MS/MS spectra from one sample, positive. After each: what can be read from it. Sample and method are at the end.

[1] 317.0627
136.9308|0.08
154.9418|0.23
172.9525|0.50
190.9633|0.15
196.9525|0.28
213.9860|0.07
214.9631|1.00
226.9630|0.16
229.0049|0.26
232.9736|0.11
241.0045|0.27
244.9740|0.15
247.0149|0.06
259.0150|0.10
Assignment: Reads as inorganic or metal-containing ion. Retention 0.3 min.

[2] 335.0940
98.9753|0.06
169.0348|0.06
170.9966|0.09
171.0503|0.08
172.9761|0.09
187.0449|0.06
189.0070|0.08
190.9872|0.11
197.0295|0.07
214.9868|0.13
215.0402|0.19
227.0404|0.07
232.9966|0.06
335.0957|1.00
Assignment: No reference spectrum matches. No confident formula. Retention 0.3 min.

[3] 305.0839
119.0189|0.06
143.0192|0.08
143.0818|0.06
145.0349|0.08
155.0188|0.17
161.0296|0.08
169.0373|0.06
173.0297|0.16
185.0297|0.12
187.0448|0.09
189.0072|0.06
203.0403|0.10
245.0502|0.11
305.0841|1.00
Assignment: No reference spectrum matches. No confident formula. Retention 0.3 min.

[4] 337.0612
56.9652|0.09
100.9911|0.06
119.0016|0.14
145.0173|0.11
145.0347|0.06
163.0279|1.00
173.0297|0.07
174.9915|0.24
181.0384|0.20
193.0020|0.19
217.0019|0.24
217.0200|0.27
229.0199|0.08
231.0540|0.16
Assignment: Probably not a sample metabolite as such: calcium adduct ion, CaC9H19N3O6S+. Retention 0.3 min.

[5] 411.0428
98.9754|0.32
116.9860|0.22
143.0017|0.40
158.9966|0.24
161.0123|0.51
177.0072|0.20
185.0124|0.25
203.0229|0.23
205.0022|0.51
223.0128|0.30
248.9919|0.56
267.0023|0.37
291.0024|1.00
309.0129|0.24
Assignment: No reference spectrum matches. No confident formula. Precursor loses C6H10O5 to 248.9919. Retention 0.3 min.

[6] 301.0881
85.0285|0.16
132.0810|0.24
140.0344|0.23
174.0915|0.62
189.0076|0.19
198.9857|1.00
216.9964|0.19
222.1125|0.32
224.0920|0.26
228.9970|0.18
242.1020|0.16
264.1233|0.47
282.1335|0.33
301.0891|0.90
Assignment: Probably not a sample metabolite as such: calcium adduct ion, CaC11H21N2O3S+. Retention 0.3 min.

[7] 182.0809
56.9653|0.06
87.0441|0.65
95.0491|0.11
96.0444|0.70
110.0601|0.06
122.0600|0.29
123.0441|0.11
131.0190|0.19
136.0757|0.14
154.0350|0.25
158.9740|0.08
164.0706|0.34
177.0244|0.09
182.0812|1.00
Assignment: C9H12NO3+; most likely C9H11NO3 as [M+H]+. No structure assigned. This scan alone may not settle the call. Retention 0.4 min.
Structure candidates for C9H11NO3 [M+H]+, most likely first: 1,2,3,4-tetrahydroisoquinoline-4,5,8-triol, Oc1ccc(O)c2c1CNCC2O 0.04 | Cn1c(O)c2c(c1O)CC1OC1C2 0.04 | Tyrosine, NC(Cc1ccc(O)cc1)C(=O)O 0.03 | none of these 0.89
Assigned peaks: 182.0812 C9H12NO3+ (precursor) | 164.0706 C9H10NO2+ (loss of H2O) | 136.0757 C8H10NO+ (loss of CH2O2) | 123.0441 C7H7O2+ (loss of C2H5NO) | 122.0600 C7H8NO+ (loss of C2H4O2) | 110.0601 C6H8NO+ (loss of C3H4O2) | 96.0444 C5H6NO+ (loss of C4H6O2) | 95.0491 C6H7O+ (loss of C3H5NO2) | 87.0441 C4H7O2+ (loss of C5H5NO)

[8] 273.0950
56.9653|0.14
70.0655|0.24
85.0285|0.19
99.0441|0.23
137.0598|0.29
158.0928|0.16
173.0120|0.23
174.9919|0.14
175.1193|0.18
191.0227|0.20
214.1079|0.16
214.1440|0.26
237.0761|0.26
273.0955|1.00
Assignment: Probably not a sample metabolite as such: calcium adduct ion, CaC6H21N2O7+. Retention 0.4 min.

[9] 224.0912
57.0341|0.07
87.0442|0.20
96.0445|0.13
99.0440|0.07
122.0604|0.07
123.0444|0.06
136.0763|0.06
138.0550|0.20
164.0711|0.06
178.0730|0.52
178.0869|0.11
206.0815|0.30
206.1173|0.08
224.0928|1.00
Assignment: C11H14NO4+; most likely C11H13NO4 as [M+H]+. No structure assigned. Retention 0.4 min.
Assigned peaks: 224.0928 C11H14NO4+ (precursor) | 206.0815 C11H12NO3+ (loss of H2O) | 178.0869 C10H12NO2+ (loss of CH2O2) | 164.0711 C9H10NO2+ (loss of C2H4O2) | 138.0550 C7H8NO2+ (loss of C4H6O2) | 136.0763 C8H10NO+ (loss of C3H4O3) | 123.0444 C7H7O2+ | 122.0604 C7H8NO+ | 99.0440 C5H7O2+ | 96.0445 C5H6NO+ | 87.0442 C4H7O2+ | 57.0341 C3H5O+

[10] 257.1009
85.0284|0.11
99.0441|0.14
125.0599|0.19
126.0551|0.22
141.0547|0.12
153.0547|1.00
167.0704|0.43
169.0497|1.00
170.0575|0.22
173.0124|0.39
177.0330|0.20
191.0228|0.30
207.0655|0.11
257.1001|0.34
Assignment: Best ion formula, uncertain: C12H17O6+. Retention 0.4 min.
Assigned peaks: 257.1001 C12H17O6+ (precursor) | 207.0655 C11H11O4+ (loss of CH6O2) | 170.0575 C8H10O4+• | 169.0497 C8H9O4+ (loss of C4H8O2) | 167.0704 C9H11O3+ (loss of C3H6O3) | 153.0547 C8H9O3+ | 141.0547 C7H9O3+ | 125.0599 C7H9O2+ | 99.0441 C5H7O2+ | 85.0284 C4H5O2+

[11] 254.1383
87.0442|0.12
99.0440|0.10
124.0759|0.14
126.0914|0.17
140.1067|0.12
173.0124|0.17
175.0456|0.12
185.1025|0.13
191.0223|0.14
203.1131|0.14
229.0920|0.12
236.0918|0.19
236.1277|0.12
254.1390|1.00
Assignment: Best ion formula, uncertain: C13H20NO4+. Retention 0.5 min.
Assigned peaks: 254.1390 C13H20NO4+ (precursor) | 236.1277 C13H18NO3+ (loss of H2O) | 140.1067 C8H14NO+ | 126.0914 C7H12NO+ | 124.0759 C7H10NO+ | 99.0440 C5H7O2+ | 87.0442 C4H7O2+

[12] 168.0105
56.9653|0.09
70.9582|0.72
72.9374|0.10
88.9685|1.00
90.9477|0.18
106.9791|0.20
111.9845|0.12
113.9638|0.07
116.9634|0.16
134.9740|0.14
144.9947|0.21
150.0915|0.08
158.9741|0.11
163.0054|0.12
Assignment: Probably not a sample metabolite as such: iron adduct ion, FeC6H10NO+. Retention 0.5 min.

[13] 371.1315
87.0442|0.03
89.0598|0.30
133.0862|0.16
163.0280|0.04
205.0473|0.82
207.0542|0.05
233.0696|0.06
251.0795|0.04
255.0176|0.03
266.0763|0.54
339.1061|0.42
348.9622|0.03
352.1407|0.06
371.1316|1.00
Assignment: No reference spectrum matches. No confident formula. Precursor loses CH4O to 339.1061. By mass alone: 133.0862 C6H13O3+, 89.0598 C4H9O2+. Retention 0.5 min.

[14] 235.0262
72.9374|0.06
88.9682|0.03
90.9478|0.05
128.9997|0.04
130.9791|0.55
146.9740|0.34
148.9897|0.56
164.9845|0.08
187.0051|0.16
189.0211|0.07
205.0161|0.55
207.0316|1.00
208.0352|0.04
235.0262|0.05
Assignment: Probably not a sample metabolite as such: iron adduct ion, FeC7H15O5+. Retention 0.6 min.

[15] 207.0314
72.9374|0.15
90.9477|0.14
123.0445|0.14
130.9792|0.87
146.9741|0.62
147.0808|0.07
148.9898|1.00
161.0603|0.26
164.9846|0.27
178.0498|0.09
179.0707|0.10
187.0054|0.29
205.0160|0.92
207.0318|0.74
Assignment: Probably not a sample metabolite as such: iron adduct ion, FeC6H15O4+. Retention 0.6 min.

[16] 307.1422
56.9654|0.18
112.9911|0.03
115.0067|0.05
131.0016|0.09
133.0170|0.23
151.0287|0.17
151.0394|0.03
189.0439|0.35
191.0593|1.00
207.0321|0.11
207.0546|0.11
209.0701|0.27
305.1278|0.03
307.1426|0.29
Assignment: Probably not a sample metabolite as such: calcium adduct ion, CaC12H27O6+. Retention 0.6 min.

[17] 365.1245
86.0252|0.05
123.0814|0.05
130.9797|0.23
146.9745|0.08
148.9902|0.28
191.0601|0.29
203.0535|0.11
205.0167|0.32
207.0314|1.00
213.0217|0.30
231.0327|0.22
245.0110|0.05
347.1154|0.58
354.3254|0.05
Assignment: Best ion formula, uncertain: C18H22ClN2O4+. Retention 0.6 min.
Assigned peaks: 347.1154 C18H20ClN2O3+ (loss of H2O) | 231.0327 C12H8ClN2O+ | 207.0314 C10H8ClN2O+ | 205.0167 C10H6ClN2O+ | 191.0601 C13H7N2+ | 123.0814 C8H11O+

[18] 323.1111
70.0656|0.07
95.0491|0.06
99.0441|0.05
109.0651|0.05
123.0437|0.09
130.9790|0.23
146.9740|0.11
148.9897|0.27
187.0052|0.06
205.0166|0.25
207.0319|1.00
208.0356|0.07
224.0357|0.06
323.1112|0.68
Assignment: Reads as siloxane background ion. Retention 0.6 min.

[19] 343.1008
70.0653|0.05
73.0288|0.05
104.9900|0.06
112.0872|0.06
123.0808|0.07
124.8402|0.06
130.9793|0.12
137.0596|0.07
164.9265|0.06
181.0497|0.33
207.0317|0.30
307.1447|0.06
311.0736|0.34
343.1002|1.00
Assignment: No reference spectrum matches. No confident formula. Precursor loses C6H10O5 to 181.0497. By mass alone: 123.0808 C8H11O+, 112.0872 C5H10N3+, 73.0288 C3H5O2+, 70.0653 C4H8N+. Retention 0.6 min.

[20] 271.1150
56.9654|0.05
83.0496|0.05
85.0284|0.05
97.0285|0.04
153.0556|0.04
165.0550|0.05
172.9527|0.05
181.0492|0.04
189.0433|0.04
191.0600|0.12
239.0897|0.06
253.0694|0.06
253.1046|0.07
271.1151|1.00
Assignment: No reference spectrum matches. No confident formula. Precursor loses H2O to 253.1046, CH4O to 239.0897. By mass alone: 85.0284 C4H5O2+, 83.0496 C5H7O+. Retention 0.7 min.

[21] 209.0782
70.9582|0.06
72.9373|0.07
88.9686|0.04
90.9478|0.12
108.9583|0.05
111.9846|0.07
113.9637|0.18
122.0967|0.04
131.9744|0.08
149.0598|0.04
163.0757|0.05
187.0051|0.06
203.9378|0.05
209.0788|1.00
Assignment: The ion is C9H14NaO4+. Another ion of the same compound would help confirm this. Retention 0.7 min.

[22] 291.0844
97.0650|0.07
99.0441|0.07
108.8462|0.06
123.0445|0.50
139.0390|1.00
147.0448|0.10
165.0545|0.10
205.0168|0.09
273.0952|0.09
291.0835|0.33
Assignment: Likely epicatechin, Oc1cc(O)c2c(c1)OC(c1ccc(O)c(O)c1)C(O)C2 (C15H14O6, [M+H]+). Retention 0.7 min.
Structure candidates for C15H14O6 [M+H]+, most likely first: epicatechin, Oc1cc(O)c2c(c1)OC(c1ccc(O)c(O)c1)C(O)C2 0.81 | none of these 0.19
Assigned peaks: 291.0835 C15H15O6+ (precursor) | 165.0545 C9H9O3+ | 147.0448 C9H7O2+ | 139.0390 C7H7O3+ | 123.0445 C7H7O2+ | 99.0441 C5H7O2+ | 97.0650 C6H9O+

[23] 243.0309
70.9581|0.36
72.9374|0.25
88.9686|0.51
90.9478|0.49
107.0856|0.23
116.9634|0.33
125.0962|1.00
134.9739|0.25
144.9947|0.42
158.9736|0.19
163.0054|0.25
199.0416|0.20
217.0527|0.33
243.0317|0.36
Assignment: Probably not a sample metabolite as such: iron adduct ion, FeC9H15O4+. Retention 0.8 min.

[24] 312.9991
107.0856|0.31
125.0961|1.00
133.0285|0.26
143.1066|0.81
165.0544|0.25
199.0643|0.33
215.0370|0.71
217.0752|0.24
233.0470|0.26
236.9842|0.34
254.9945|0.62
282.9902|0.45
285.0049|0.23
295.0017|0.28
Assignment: Reads as metal adduct ion. Retention 0.8 min.

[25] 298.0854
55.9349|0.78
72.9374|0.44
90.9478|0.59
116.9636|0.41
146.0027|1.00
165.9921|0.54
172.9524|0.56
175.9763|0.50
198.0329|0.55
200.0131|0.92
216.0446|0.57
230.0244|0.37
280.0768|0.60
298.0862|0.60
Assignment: Probably not a sample metabolite as such: iron adduct ion, FeC12H19N4Na+. Retention 0.8 min.

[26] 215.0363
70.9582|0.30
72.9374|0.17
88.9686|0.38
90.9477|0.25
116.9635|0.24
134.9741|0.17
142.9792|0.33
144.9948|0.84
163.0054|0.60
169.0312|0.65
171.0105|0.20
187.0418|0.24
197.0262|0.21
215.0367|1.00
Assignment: Probably not a sample metabolite as such: iron adduct ion, FeC8H15O3+. Retention 0.9 min.

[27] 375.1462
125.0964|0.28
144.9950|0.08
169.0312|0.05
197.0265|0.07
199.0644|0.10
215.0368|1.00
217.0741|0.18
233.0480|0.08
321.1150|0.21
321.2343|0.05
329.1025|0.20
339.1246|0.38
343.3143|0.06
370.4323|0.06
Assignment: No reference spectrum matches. No confident formula. Precursor loses 3 H2O to 321.1150. By mass alone: 125.0964 C8H13O+. Retention 0.9 min.

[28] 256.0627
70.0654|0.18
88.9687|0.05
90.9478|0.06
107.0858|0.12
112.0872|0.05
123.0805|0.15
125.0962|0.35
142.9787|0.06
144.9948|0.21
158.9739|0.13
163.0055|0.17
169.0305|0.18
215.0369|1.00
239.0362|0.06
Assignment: Probably not a sample metabolite as such: iron adduct ion, FeC10H18NO3+. Retention 0.9 min.

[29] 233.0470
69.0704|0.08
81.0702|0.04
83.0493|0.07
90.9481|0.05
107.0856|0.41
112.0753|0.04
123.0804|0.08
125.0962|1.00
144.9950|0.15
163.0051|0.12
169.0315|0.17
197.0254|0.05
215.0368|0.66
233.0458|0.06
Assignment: Probably not a sample metabolite as such: iron adduct ion, FeC8H17O4+. Retention 0.9 min.

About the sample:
Instrument: Q Exactive
Method: C18 RP-UHPLC Q Exactive positive
Run type: blank
Project: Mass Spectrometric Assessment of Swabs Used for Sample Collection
Keywords: Swab, metabolomics, GNPS, feces
Repository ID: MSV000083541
